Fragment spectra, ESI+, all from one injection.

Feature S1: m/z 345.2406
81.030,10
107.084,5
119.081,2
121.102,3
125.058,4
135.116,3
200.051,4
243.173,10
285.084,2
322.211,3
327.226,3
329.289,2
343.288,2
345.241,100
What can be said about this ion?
Tentative composition C22H33O3+. This scan alone may not settle the call. RT = 8.5 min

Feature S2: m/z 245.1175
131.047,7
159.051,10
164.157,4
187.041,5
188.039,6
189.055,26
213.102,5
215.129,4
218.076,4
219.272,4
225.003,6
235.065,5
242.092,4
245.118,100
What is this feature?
Tentative composition C15H17O3+. RT = 8.5 min

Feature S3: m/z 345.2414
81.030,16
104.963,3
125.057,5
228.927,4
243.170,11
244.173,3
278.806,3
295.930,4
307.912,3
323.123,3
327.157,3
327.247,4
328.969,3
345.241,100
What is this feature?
Tentative composition C22H33O3+. This scan alone may not settle the call. RT = 8.5 min

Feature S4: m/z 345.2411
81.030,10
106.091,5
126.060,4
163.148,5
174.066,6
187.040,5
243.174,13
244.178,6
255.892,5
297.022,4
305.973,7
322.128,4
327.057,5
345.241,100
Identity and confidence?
Tentative composition C22H33O3+. This scan alone may not settle the call. RT = 8.5 min

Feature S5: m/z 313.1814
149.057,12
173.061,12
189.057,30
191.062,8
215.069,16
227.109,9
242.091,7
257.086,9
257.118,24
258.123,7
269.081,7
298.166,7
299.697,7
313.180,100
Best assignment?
Composition C20H25O3+; not identified further. This scan alone may not settle the call. RT = 8.5 min

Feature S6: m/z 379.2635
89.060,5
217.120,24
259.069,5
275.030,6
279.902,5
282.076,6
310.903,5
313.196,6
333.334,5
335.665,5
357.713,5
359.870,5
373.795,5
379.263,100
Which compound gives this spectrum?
Tentative composition C24H36NaO2+. Another ion of the same compound would help confirm this. RT = 8.7 min

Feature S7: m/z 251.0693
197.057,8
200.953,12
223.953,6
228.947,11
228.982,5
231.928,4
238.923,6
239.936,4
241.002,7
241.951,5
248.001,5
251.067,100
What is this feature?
Composition C14H12NaO3+; not identified further. Another ion of the same compound would help confirm this. RT = 8.7 min

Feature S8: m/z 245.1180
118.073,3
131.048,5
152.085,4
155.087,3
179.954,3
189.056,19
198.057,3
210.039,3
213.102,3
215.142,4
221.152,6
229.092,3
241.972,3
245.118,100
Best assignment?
Composition C15H17O3+; not identified further. RT = 8.8 min

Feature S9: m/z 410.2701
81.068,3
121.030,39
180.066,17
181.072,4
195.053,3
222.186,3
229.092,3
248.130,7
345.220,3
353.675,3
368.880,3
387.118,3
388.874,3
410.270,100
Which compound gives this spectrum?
Tentative composition C26H36NO3+. This scan alone may not settle the call. RT = 8.8 min

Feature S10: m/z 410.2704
111.042,3
121.028,57 C7H5O2+
122.030,7
150.059,4
164.073,8
177.051,3
180.069,17
225.046,3
342.208,6 C21H28NO3+
379.783,3
387.111,3
388.910,3
391.102,3
410.268,100 C26H36NO3+ (precursor)
Best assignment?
Tentative composition C26H36NO3+. This scan alone may not settle the call. RT = 8.8 min

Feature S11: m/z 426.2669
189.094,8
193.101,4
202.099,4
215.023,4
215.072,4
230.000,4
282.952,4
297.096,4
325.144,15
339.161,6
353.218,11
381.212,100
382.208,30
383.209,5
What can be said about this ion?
Tentative composition C26H36NO4+. This scan alone may not settle the call. Much of the strong signal is not assigned to this ion. RT = 8.8 min

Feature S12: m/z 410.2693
97.102,8 C7H13+
121.029,100 C7H5O2+
156.091,9
159.032,8
180.067,42
263.921,9
264.069,8
323.092,7
369.047,8
370.158,8
387.113,16
389.891,8
390.810,9
410.271,54 C26H36NO3+ (precursor)
Annotation?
Tentative composition C26H36NO3+. This scan alone may not settle the call. RT = 8.9 min

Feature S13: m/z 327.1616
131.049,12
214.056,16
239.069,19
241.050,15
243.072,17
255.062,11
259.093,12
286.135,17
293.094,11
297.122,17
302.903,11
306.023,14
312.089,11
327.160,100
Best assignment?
Tentative composition C20H23O4+. This scan alone may not settle the call. RT = 8.9 min

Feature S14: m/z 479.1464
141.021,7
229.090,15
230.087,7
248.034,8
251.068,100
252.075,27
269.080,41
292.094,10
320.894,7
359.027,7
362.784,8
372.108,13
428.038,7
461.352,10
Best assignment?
Ion C28H24NaO6+, likely [2M+Na]+ of C14H12O3; structure open. Another ion of the same compound would help confirm this. RT = 8.9 min

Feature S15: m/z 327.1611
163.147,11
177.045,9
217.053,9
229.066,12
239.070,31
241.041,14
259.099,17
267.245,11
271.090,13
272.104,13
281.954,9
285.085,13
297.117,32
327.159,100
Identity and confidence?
Composition C20H23O4+; not identified further. This scan alone may not settle the call. RT = 8.9 min

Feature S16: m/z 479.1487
158.953,8
213.066,7
251.070,100
252.070,9
253.945,9
269.077,33 C14H14NaO4+
282.903,7
308.908,8
355.997,9
371.114,15
381.142,10 C24H22NaO3+
408.682,9
424.402,7
459.140,11
What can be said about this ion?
Tentative composition C28H24NaO6+. The call may need more than this one scan. RT = 9.0 min

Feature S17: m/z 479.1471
163.816,7
187.041,11
237.058,6
246.279,9
251.069,100
252.073,17
262.897,7
269.081,25 C16H13O4+
269.123,7
278.844,8
345.903,6
350.817,6
366.045,6
461.835,6
Best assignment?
Tentative composition C28H24NaO6+. Another ion of the same compound would help confirm this. RT = 9.0 min

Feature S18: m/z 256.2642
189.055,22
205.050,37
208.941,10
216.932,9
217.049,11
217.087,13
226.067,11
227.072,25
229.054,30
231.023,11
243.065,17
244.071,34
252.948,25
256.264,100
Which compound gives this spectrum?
Tentative composition C16H34NO+. This scan alone may not settle the call. Much of the strong signal is not assigned to this ion. RT = 9.1 min

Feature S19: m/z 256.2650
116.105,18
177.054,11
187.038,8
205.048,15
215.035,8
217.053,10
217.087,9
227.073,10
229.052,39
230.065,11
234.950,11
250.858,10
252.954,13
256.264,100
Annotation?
Tentative composition C16H34NO+. This scan alone may not settle the call. RT = 9.1 min

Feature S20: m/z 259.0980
161.058,2 C10H9O2+
189.052,2
201.054,2 C12H9O3+
203.074,2
205.049,6 C11H9O4+
213.058,3
217.047,5 C12H9O4+
227.072,7 C14H11O3+
228.078,1
229.050,10 C13H9O4+
231.062,2
244.072,3
252.951,3
259.097,100 C15H15O4+ (precursor)
Which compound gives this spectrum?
Ion C15H15O4+, likely [M+H]+ of C15H14O4; structure open. RT = 9.2 min.
Possible structures for C15H14O4 [M+H]+ (probability): Xanthoxyletin, COc1c2c(cc3oc(=O)ccc13)OC(C)(C)C=C2: 24%; 5-Methoxyseselin, COc1cc2c(c3oc(=O)ccc13)C=CC(C)(C)O2: 7%; not listed: 69%

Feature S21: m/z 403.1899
201.083,2
201.169,2
244.088,2
257.944,3
293.075,2
303.056,2
314.876,3
320.106,2
334.121,22
335.124,70 C19H20NaO4+
336.132,4
345.085,3
383.972,3
403.188,100 C24H28NaO4+ (precursor)
Annotation?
Tentative composition C24H28NaO4+. This scan alone may not settle the call. RT = 9.3 min

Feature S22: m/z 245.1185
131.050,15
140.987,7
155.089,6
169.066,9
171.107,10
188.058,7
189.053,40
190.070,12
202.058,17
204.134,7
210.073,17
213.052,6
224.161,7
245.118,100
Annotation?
Tentative composition C15H17O3+. RT = 9.3 min

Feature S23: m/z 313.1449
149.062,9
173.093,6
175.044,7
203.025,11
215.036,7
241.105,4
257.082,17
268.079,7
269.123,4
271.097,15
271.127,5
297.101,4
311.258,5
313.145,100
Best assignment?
Composition C19H21O4+; not identified further. This scan alone may not settle the call. RT = 9.3 min

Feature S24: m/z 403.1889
80.946,1
140.986,1
253.075,1
293.066,2
319.095,1
320.098,2
331.029,1
334.118,29
335.125,43 C19H20NaO4+
336.129,9
357.929,1
375.145,2
388.093,1
403.188,100 C24H28NaO4+ (precursor)
What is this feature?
Tentative composition C24H28NaO4+. This scan alone may not settle the call. RT = 9.3 min

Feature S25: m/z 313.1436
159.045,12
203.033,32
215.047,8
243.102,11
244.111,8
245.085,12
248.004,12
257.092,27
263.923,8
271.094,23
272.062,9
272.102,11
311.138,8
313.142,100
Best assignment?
Tentative composition C19H21O4+. RT = 9.3 min

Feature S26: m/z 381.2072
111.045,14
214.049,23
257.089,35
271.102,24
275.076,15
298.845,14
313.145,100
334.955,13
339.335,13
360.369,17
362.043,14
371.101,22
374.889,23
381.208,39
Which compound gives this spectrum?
Tentative composition C24H29O4+. This scan alone may not settle the call. Much of the strong signal is not assigned to this ion. RT = 9.4 min

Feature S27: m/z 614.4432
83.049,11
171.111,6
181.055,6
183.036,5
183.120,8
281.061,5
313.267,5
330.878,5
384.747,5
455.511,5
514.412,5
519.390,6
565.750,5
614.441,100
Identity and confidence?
Tentative composition C37H60NO6+. This scan alone may not settle the call. RT = 9.4 min

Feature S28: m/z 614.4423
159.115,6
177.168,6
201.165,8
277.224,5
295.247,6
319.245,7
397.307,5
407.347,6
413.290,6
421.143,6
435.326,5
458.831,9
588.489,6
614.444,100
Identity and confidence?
Tentative composition C37H60NO6+. This scan alone may not settle the call. RT = 9.5 min

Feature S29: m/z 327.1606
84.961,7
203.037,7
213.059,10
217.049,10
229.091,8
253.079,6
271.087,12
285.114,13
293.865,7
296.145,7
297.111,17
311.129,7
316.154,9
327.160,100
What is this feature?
Tentative composition C20H23O4+. RT = 9.5 min

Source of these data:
Organism or sample type: Citrus sinensis
MS platform: maXis 4G
Preparation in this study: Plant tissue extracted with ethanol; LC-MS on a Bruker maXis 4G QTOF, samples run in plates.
This injection: genotype: rootstock: Sour Orange; hlb disease rating: 3; strain: Parson Brown; material: Roots; health: Non-Survivor
Project: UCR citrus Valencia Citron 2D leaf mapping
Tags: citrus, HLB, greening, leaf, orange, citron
